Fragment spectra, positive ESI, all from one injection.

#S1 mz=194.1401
59.061 / 24 C2H7N2+
70.065 / 26 C4H8N+
83.049 / 43
83.060 / 35 C4H7N2+
85.076 / 24 C4H9N2+
93.070 / 37
97.076 / 28 C5H9N2+
109.076 / 25 C6H9N2+
110.060 / 42
110.071 / 29 C5H8N3+
111.092 / 47 C6H11N2+
112.087 / 49 C5H10N3+
121.065 / 27
124.087 / 21 C6H10N3+
135.044 / 58
136.087 / 78 C7H10N3+
149.060 / 40
150.102 / 25 C8H12N3+
151.097 / 47 C7H11N4+
152.070 / 27
152.118 / 37 C8H14N3+
153.055 / 32
153.091 / 26
153.113 / 51 C7H13N4+
153.127 / 69
177.054 / 45
177.114 / 52
194.140 / 100 C9H16N5+ precursor
-> Tentative composition C9H16N5+. A better scan would help confirm this. Eluted at 11.8 min.

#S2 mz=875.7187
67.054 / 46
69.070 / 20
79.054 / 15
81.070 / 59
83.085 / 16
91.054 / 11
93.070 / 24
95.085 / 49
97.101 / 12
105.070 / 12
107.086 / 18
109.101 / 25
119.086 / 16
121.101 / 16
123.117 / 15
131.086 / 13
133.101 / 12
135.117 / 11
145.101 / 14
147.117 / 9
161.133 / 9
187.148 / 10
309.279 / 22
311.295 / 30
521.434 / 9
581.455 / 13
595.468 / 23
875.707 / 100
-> Fragments with one fitting formula: 161.133 C12H17+, 147.117 C11H15+, 145.101 C11H13+, 135.117 C10H15+, 133.101 C10H13+, 131.086 C10H11+, 123.117 C9H15+, 121.101 C9H13+, 119.086 C9H11+, 109.101 C8H13+, 107.086 C8H11+, 105.070 C8H9+, 97.101 C7H13+, 95.085 C7H11+, 93.070 C7H9+, 91.054 C7H7+, 83.085 C6H11+, 81.070 C6H9+, 79.054 C6H7+, 69.070 C5H9+, 67.054 C5H7+. Eluted at 11.9 min.

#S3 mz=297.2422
55.054 / 12 C4H7+
57.070 / 26 C4H9+
67.054 / 37 C5H7+
69.070 / 29 C5H9+
71.086 / 50 C5H11+
79.054 / 7 C6H7+
81.070 / 59 C6H9+
83.085 / 20 C6H11+
93.070 / 16 C7H9+
95.085 / 56 C7H11+
97.065 / 7 C6H9O+
97.101 / 20 C7H13+
99.080 / 39 C6H11O+
100.076 / 18
107.086 / 23 C8H11+
109.101 / 34 C8H13+
116.053 / 7
121.101 / 18 C9H13+
123.117 / 19 C9H15+
125.096 / 18 C8H13O+
135.117 / 28 C10H15+
147.117 / 26 C11H15+
149.132 / 13 C11H17+
153.127 / 12 C10H17O+
183.138 / 19 C11H19O2+
256.263 / 100
261.220 / 15 C18H29O+
279.232 / 39 C18H31O2+
-> The ion is C18H33O3+. Eluted at 11.9 min.

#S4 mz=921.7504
67.054 / 19 C5H7+
69.070 / 10 C5H9+
71.086 / 9 C5H11+
79.054 / 7 C6H7+
81.070 / 24 C6H9+
83.085 / 12 C6H11+
85.101 / 6 C6H13+
91.054 / 6 C7H7+
93.070 / 11 C7H9+
95.086 / 24 C7H11+
97.101 / 8 C7H13+
105.070 / 5 C8H9+
107.085 / 10 C8H11+
109.101 / 14 C8H13+
121.101 / 11 C9H13+
123.117 / 5 C9H15+
135.117 / 6 C10H15+
149.133 / 5 C11H17+
261.222 / 6
293.212 / 7
319.224 / 10 C18H32NaO3+
321.241 / 5 C18H34NaO3+
467.373 / 5 C28H51O5+
575.506 / 7
639.495 / 23 C39H68NaO5+
640.498 / 9
641.511 / 6 C39H70NaO5+
921.751 / 100 C57H102NaO7+ precursor
-> Tentative composition C57H102NaO7+. Eluted at 11.9 min.

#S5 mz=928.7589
67.054 / 84 C5H7+
69.070 / 30 C5H9+
79.054 / 26 C6H7+
81.070 / 100 C6H9+
83.085 / 30 C6H11+
91.054 / 22 C7H7+
93.070 / 44 C7H9+
95.085 / 87 C7H11+
97.101 / 20 C7H13+
105.070 / 23 C8H9+
107.085 / 33 C8H11+
109.101 / 60 C8H13+
119.085 / 21 C9H11+
121.101 / 31 C9H13+
123.117 / 25 C9H15+
133.101 / 26 C10H13+
135.117 / 24 C10H15+
147.117 / 20 C11H15+
149.132 / 19 C11H17+
161.132 / 22 C12H17+
275.200 / 24 C18H27O2+
277.216 / 31 C18H29O2+
337.273 / 18 C21H37O3+
353.229 / 20
491.374 / 22 C30H51O5+
599.503 / 38 C39H67O4+
613.481 / 48 C39H65O5+
875.709 / 20
-> Tentative composition C57H102NO8+. Eluted at 11.9 min.

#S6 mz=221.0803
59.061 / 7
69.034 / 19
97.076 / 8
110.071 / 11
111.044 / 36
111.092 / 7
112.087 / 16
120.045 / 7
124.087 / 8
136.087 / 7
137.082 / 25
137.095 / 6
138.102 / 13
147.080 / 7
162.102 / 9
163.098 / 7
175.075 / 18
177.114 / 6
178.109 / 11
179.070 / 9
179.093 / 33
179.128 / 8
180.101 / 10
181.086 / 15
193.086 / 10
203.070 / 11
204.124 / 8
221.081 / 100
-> Tentative composition C12H13O4+. Possibly formed in the source. Eluted at 11.9 min.

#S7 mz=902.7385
67.054 / 61 C5H7+
69.070 / 31 C5H9+
71.085 / 30 C5H11+
79.054 / 30 C6H7+
81.070 / 71 C6H9+
83.085 / 36 C6H11+
93.070 / 32 C7H9+
95.085 / 73 C7H11+
97.101 / 33 C7H13+
105.070 / 23 C8H9+
107.085 / 34 C8H11+
109.101 / 48 C8H13+
119.085 / 22 C9H11+
121.101 / 31 C9H13+
123.117 / 29 C9H15+
133.101 / 34 C10H13+
135.117 / 28 C10H15+
147.117 / 28 C11H15+
275.200 / 100 C18H27O2+
277.216 / 23 C18H29O2+
319.224 / 44 C18H32NaO3+
353.229 / 25
575.503 / 45 C37H67O4+
597.449 / 89
605.477 / 23 C37H65O6+
606.487 / 82
629.478 / 33
647.482 / 26
-> Tentative composition C53H101NNaO8+. This ion alone may not settle the call. Eluted at 11.9 min.

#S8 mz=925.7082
67.054 / 12 C5H7+
69.070 / 7 C5H9+
71.086 / 8 C5H11+
79.054 / 5 C6H7+
81.070 / 14 C6H9+
83.085 / 7 C6H11+
93.070 / 8 C7H9+
95.086 / 15 C7H11+
107.085 / 5 C8H11+
109.101 / 12 C8H13+
121.101 / 6 C9H13+
133.101 / 4 C10H13+
135.117 / 5 C10H15+
149.132 / 5 C11H17+
277.216 / 9 C18H29O2+
293.212 / 5
306.280 / 6
335.219 / 11 C18H32NaO4+
467.372 / 9 C28H51O5+
493.388 / 7 C30H53O5+
507.404 / 6 C31H55O5+
577.519 / 10 C37H69O4+
578.520 / 5
613.476 / 5
615.494 / 5
629.475 / 10
669.468 / 9 C39H66NaO7+
925.708 / 100 C55H98NaO9+ precursor
-> Tentative composition C55H98NaO9+. Eluted at 11.9 min.

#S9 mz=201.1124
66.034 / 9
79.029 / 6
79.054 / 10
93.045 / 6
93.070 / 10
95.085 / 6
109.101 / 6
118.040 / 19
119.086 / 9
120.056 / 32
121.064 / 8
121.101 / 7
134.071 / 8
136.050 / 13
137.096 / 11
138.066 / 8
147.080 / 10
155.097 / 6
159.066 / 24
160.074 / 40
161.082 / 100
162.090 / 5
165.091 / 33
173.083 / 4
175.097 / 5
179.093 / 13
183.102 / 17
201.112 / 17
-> Ion C10H17O4+, likely [M+H]+ of C10H16O4; structure open. Eluted at 11.9 min.

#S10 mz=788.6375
55.055 / 5 C4H7+
67.054 / 56 C5H7+
69.070 / 11 C5H9+
79.054 / 6 C6H7+
81.070 / 48 C6H9+
83.086 / 11 C6H11+
91.054 / 6 C7H7+
93.070 / 13 C7H9+
95.086 / 35 C7H11+
97.101 / 5 C7H13+
107.085 / 8 C8H11+
109.101 / 71 C8H13+
119.086 / 8 C9H11+
121.101 / 9 C9H13+
123.117 / 11 C9H15+
133.101 / 7 C10H13+
135.116 / 5 C10H15+
137.132 / 5 C10H17+
147.117 / 5 C11H15+
149.132 / 4 C11H17+
155.106 / 6 C9H15O2+
173.117 / 18 C9H17O3+
184.073 / 19 C9H12O4+•
263.236 / 10 C18H31O+
491.372 / 100 C30H51O5+
492.376 / 18
599.503 / 29 C39H67O4+
600.500 / 7 C38H66NO4+
-> Ion C48H86NO7+, likely [M+NH4]+ of C48H82O7; structure open. Class: Glycerolipids. Eluted at 11.9 min.

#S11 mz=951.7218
67.054 / 10 C5H7+
69.070 / 4 C5H9+
71.086 / 3 C5H11+
79.054 / 4 C6H7+
81.070 / 12 C6H9+
83.085 / 5 C6H11+
93.070 / 5 C7H9+
95.086 / 10 C7H11+
97.101 / 3 C7H13+
107.085 / 4 C8H11+
109.101 / 7 C8H13+
121.101 / 4 C9H13+
123.117 / 3 C9H15+
135.117 / 4 C10H15+
149.133 / 3 C11H17+
333.203 / 2 C18H30NaO4+
335.219 / 9 C18H32NaO4+
351.213 / 3 C18H32NaO5+
353.230 / 16 C18H34NaO5+
639.491 / 3
653.473 / 3 C39H66NaO6+
654.475 / 2
655.490 / 7 C39H68NaO6+
669.468 / 8 C39H66NaO7+
670.471 / 3
671.484 / 21 C39H68NaO7+
672.487 / 4
951.723 / 100 C57H100NaO9+ precursor
-> Tentative composition C57H100NaO9+. Eluted at 11.9 min.

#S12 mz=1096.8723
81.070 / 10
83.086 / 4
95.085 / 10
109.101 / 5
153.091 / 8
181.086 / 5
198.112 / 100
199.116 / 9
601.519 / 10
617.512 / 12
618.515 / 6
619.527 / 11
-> Fragments with one fitting formula: 153.091 C9H13O2+, 95.085 C7H11+, 81.070 C6H9+. Eluted at 11.9 min.

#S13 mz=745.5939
57.070 / 8 C4H9+
67.054 / 6 C5H7+
69.070 / 3 C5H9+
71.086 / 8 C5H11+
81.070 / 5 C6H9+
83.086 / 5 C6H11+
85.101 / 5 C6H13+
95.085 / 7 C7H11+
97.101 / 3 C7H13+
109.101 / 11 C8H13+
123.117 / 2 C9H15+
173.117 / 2 C9H17O3+
195.003 / 2
195.099 / 23 C9H16NaO3+
239.236 / 3 C16H31O+
467.374 / 5 C28H51O5+
489.355 / 30 C28H50NaO5+
490.357 / 5
551.504 / 7 C35H67O4+
573.484 / 5 C35H66NaO4+
745.594 / 100 C44H82NaO7+ precursor
-> Tentative composition C44H82NaO7+. Eluted at 11.9 min.

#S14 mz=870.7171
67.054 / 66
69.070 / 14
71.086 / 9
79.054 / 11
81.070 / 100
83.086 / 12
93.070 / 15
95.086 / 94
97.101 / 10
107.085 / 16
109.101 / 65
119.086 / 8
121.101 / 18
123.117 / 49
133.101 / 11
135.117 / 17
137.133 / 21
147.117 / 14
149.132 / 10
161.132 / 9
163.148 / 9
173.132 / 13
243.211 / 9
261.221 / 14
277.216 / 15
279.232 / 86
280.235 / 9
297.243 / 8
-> Fragments with one fitting formula: 173.132 C13H17+, 163.148 C12H19+, 161.132 C12H17+, 149.132 C11H17+, 147.117 C11H15+, 137.133 C10H17+, 135.117 C10H15+, 133.101 C10H13+, 123.117 C9H15+, 121.101 C9H13+, 119.086 C9H11+, 109.101 C8H13+, 107.085 C8H11+, 97.101 C7H13+, 95.086 C7H11+, 93.070 C7H9+, 83.086 C6H11+, 81.070 C6H9+, 79.054 C6H7+, 71.086 C5H11+, 69.070 C5H9+, 67.054 C5H7+. Eluted at 12.0 min.

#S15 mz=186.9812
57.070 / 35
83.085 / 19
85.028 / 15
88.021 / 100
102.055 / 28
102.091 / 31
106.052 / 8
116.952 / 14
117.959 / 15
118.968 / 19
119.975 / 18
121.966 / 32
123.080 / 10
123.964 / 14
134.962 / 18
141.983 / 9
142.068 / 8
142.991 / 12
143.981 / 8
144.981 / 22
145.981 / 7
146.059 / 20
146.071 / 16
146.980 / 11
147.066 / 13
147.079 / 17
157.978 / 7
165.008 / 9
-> Reads as inorganic or metal-containing ion. A better scan would help confirm this. Eluted at 12.0 min.

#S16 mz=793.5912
57.070 / 3 C4H9+
67.054 / 23 C5H7+
69.070 / 7 C5H9+
71.086 / 3 C5H11+
79.054 / 3 C6H7+
81.070 / 21 C6H9+
83.086 / 6 C6H11+
85.076 / 8
91.054 / 3 C7H7+
93.070 / 8 C7H9+
95.086 / 17 C7H11+
97.101 / 4 C7H13+
107.086 / 5 C8H11+
109.101 / 26 C8H13+
119.086 / 4 C9H11+
121.101 / 6 C9H13+
123.117 / 4 C9H15+
133.102 / 3 C10H13+
135.117 / 4 C10H15+
173.117 / 5 C9H17O3+
195.003 / 4
195.099 / 23 C9H16NaO3+
491.374 / 7 C30H51O5+
513.353 / 35
514.359 / 6
599.503 / 5
621.484 / 7 C39H66NaO4+
793.594 / 100 C48H82NaO7+ precursor
-> Tentative composition C48H82NaO7+. Eluted at 12.0 min.

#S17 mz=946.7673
67.054 / 86 C5H7+
69.070 / 28 C5H9+
79.054 / 26 C6H7+
81.070 / 100 C6H9+
83.085 / 35 C6H11+
91.054 / 19 C7H7+
93.070 / 49 C7H9+
95.085 / 88 C7H11+
97.101 / 18 C7H13+
99.080 / 19 C6H11O+
107.085 / 38 C8H11+
109.101 / 77 C8H13+
119.086 / 21 C9H11+
121.101 / 34 C9H13+
123.117 / 29 C9H15+
133.101 / 25 C10H13+
135.117 / 27 C10H15+
147.117 / 21 C11H15+
149.132 / 23 C11H17+
161.132 / 18 C12H17+
277.216 / 26 C18H29O2+
293.212 / 19 C18H29O3+
337.273 / 19 C21H37O3+
491.373 / 60 C30H51O5+
531.404 / 37 C33H55O5+
599.503 / 67 C39H67O4+
613.481 / 42 C39H65O5+
631.491 / 22
-> Tentative composition C57H104NO9+. Eluted at 12.0 min.

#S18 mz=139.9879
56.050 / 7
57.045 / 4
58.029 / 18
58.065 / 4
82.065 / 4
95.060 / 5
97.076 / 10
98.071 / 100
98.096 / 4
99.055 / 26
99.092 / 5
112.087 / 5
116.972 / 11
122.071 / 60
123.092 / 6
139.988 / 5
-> Unknown. Eluted at 12.0 min.

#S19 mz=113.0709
54.034 / 11 C3H4N+
69.034 / 14 C4H5O+
70.065 / 16 C4H8N+
71.060 / 6 C3H7N2+
72.081 / 4
83.060 / 100 C4H7N2+
95.060 / 6 C5H7N2+
96.081 / 12
113.071 / 13 C5H9N2O+ precursor
-> Ion C5H9N2O+, likely [M+H]+ of C5H8N2O; structure open. Eluted at 12.0 min.

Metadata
Organism or sample type: Alternaria
Mass spectrometer: Q Exactive
Study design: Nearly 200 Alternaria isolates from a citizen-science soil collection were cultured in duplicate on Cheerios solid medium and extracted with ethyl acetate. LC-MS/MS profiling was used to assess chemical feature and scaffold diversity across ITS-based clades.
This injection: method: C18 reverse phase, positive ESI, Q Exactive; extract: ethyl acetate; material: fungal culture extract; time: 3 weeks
Data set: Chemical and Genetic Fungal Diversity
